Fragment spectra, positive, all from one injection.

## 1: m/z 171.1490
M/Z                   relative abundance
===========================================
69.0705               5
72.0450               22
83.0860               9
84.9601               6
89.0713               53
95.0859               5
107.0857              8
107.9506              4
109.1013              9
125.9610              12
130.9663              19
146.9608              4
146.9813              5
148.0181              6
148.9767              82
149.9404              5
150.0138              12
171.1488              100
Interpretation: Ion formula C9H19N2O+; adduct and structure open. Retention time: 283 s.

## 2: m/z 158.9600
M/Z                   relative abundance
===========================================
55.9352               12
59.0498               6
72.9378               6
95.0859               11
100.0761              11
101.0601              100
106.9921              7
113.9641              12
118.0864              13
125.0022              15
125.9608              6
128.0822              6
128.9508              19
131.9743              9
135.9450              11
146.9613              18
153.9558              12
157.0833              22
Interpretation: Likely inorganic or metal-containing ion. This scan alone may not settle the call. Retention time: 284 s.

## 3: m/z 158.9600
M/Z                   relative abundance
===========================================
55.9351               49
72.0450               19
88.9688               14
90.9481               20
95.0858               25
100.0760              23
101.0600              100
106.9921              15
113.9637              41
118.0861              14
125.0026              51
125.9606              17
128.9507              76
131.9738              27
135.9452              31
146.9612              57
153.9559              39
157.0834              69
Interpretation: Likely inorganic or metal-containing ion. This scan alone may not settle the call. Retention time: 289 s.

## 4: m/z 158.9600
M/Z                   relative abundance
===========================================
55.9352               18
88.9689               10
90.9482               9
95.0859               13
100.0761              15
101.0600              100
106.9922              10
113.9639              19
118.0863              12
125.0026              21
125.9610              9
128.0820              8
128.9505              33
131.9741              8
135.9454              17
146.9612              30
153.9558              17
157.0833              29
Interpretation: Likely inorganic or metal-containing ion. This scan alone may not settle the call. Retention time: 285 s.

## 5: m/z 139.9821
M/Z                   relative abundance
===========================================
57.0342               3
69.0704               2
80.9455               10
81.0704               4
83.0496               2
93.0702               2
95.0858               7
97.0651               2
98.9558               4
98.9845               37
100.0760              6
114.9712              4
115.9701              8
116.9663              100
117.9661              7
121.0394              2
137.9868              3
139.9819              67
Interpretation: Formula: undetermined. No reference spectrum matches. Retention time: 291 s.

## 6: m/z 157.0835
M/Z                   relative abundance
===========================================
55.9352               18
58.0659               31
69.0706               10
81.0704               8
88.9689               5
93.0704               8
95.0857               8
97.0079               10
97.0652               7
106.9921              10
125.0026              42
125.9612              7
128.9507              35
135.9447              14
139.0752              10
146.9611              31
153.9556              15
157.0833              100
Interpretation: Best ion formula, uncertain: C6H14NaO3+. This spectrum alone may not be enough to confirm it. Some main peaks are unassigned, so the spectrum may be mixed. Retention time: 289 s.

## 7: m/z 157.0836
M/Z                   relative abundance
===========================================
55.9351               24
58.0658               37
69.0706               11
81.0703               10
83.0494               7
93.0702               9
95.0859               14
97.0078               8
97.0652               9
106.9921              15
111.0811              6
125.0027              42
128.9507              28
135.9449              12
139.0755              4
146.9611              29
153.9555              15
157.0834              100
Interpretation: Best ion formula, uncertain: C6H14NaO3+. This spectrum alone may not be enough to confirm it. Some main peaks are unassigned, so the spectrum may be mixed. Retention time: 287 s.

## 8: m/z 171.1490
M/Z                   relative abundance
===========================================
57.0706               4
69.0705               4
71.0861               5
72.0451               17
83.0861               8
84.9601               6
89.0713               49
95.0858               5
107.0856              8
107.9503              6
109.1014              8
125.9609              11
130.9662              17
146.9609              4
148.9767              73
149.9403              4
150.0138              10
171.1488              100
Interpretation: Ion formula C9H19N2O+; adduct and structure open. Retention time: 288 s.

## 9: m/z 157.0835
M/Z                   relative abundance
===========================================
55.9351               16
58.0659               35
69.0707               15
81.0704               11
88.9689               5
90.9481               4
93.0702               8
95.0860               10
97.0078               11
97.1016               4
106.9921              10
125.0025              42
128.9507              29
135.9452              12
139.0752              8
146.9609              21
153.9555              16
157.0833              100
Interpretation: Best ion formula, uncertain: C6H14NaO3+. This spectrum alone may not be enough to confirm it. Some main peaks are unassigned, so the spectrum may be mixed. Retention time: 282 s.

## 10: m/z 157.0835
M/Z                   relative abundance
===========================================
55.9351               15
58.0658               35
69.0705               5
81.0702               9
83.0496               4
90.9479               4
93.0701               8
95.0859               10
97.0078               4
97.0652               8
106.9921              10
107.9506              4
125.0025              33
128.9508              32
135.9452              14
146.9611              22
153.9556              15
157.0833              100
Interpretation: Best ion formula, uncertain: C6H14NaO3+. This spectrum alone may not be enough to confirm it. Some main peaks are unassigned, so the spectrum may be mixed. Retention time: 285 s.

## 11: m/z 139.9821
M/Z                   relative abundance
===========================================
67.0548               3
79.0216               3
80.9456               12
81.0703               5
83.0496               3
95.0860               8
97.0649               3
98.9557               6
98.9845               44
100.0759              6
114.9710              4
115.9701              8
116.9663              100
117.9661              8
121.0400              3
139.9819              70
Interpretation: Formula: undetermined. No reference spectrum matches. Retention time: 285 s.

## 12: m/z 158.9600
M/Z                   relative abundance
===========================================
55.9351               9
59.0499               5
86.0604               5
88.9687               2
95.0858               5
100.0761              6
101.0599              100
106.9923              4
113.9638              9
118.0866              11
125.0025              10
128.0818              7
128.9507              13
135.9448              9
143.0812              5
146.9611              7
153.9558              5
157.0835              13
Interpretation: Losses from the precursor: CH2O to 128.9507. Formula: undetermined. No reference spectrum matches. Retention time: 282 s.

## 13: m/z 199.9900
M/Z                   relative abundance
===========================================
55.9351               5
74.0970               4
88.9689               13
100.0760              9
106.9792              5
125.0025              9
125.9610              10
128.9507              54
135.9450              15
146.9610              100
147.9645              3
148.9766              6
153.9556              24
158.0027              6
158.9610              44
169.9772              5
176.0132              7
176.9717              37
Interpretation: Likely inorganic or metal-containing ion. Retention time: 290 s.

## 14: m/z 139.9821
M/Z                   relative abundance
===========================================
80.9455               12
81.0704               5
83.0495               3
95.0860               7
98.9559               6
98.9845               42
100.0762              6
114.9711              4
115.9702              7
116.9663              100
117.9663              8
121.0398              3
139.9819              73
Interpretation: Formula: undetermined. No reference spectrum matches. Retention time: 287 s.

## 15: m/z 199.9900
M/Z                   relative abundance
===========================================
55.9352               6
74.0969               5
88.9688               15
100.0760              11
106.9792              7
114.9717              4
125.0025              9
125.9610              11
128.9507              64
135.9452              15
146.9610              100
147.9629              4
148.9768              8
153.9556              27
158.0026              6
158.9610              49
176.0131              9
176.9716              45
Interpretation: Likely inorganic or metal-containing ion. Retention time: 288 s.

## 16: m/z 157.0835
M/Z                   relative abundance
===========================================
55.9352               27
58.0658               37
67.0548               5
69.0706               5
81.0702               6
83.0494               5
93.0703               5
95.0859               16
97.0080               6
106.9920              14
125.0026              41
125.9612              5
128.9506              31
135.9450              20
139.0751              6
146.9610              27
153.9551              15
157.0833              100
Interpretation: Best ion formula, uncertain: C6H14NaO3+. This spectrum alone may not be enough to confirm it. Some main peaks are unassigned, so the spectrum may be mixed. Retention time: 281 s.

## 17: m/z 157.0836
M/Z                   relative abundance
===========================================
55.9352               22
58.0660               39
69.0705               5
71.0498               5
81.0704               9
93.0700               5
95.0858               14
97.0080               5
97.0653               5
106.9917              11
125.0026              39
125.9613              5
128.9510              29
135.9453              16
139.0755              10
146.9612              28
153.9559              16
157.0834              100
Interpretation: Best ion formula, uncertain: C6H14NaO3+. This spectrum alone may not be enough to confirm it. Some main peaks are unassigned, so the spectrum may be mixed. Retention time: 284 s.

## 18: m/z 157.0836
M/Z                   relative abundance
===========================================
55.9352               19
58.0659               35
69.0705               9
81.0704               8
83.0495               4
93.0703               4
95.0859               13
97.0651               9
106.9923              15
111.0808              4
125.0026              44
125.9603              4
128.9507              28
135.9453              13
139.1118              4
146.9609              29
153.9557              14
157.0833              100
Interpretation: Best ion formula, uncertain: C6H14NaO3+. This spectrum alone may not be enough to confirm it. Some main peaks are unassigned, so the spectrum may be mixed. Retention time: 291 s.

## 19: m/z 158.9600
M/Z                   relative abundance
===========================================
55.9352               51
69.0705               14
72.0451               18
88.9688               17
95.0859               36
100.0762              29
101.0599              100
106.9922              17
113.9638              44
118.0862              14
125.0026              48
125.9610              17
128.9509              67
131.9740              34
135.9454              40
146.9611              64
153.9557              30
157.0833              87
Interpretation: Likely inorganic or metal-containing ion. This scan alone may not settle the call. Retention time: 291 s.

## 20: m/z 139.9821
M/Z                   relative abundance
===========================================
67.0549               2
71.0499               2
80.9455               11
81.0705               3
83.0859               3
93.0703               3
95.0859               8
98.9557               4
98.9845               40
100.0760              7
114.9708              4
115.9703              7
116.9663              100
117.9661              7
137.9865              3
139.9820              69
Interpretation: Formula: undetermined. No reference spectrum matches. Retention time: 284 s.

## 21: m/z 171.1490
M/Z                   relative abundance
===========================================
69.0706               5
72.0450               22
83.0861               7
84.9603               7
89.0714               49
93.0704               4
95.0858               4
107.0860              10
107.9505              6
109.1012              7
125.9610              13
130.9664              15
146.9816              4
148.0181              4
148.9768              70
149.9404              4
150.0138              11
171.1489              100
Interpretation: Best ion formula, uncertain: C9H19N2O+. Retention time: 290 s.

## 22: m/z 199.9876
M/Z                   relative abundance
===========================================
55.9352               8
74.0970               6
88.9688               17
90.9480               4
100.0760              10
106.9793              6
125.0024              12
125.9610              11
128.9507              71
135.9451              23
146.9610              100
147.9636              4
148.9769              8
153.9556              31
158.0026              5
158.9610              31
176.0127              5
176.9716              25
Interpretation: Likely inorganic or metal-containing ion. Retention time: 281 s.

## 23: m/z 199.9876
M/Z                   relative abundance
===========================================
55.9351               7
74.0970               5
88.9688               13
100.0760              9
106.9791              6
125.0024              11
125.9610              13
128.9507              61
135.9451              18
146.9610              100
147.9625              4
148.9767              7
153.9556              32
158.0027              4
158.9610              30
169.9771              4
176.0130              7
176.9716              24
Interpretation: Likely inorganic or metal-containing ion. Retention time: 285 s.

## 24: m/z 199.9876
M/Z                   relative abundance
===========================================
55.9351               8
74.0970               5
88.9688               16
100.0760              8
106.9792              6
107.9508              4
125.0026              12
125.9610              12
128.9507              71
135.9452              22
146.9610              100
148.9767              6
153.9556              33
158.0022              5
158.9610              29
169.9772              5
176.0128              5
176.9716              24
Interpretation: Likely inorganic or metal-containing ion. Retention time: 286 s.

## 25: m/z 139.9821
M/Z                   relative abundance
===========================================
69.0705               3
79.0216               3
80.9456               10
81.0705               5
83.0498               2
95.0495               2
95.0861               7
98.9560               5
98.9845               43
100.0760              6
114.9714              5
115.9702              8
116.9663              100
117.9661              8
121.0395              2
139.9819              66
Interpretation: Formula: undetermined. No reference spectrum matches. Retention time: 282 s.

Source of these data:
Instrument: Q Exactive
Preparation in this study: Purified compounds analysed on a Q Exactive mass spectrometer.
Sample: method: Q Exactive; run type: standard; material: cyclotheonamide
Study: Theonella swinhoei standards
